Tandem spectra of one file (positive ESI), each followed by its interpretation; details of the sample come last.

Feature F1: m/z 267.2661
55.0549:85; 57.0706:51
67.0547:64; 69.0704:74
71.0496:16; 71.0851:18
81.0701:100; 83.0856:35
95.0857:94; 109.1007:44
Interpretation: A weak lead: FOH 18:2, C18H34O, [M+H]+. It comes off at 45.2 min.
Peak formulas, by exact mass: 55.0549 = C4H7+ | 57.0706 = C4H9+ | 67.0547 = C5H7+ | 69.0704 = C5H9+ | 71.0496 = C4H7O+ | 71.0851 = C5H11+ | 81.0701 = C6H9+ | 83.0856 = C6H11+ | 95.0857 = C7H11+ | 109.1007 = C8H13+

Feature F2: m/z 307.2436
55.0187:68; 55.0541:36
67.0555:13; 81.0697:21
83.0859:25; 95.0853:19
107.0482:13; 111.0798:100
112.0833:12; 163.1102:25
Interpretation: Low-mass fragments fit 95.0853 C7H11+, 83.0859 C6H11+, 81.0697 C6H9+, 55.0541 C4H7+, 55.0187 C3H3O+. Candidate ion formulas, none certain: C16H35O5+ (84% of fragment height). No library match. It comes off at 45.2 min.

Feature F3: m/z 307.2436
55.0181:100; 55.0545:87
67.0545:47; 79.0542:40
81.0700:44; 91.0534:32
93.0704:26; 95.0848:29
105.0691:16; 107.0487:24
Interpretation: Low-mass fragments fit 93.0704 C7H9+, 81.0700 C6H9+, 79.0542 C6H7+, 67.0545 C5H7+, 55.0545 C4H7+, 55.0181 C3H3O+. Candidate ion formulas, none certain: C16H35O5+ (90% of fragment height). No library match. It comes off at 45.2 min.

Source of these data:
Sample origin: Sarcandra hainanensis
MS platform: 6520B Q-TOF LC/MS
Study design: UPLC-MS/MS profiling of a Sarcandra hainanensis plant extract to discover lindenane sesquiterpenoids. Runs differ only by the precursor m/z range acquired; there is no comparison between experimental groups.
Material: plant extract
Data set: UPLC-MS/MS data of Sarcandra hainanensis extract
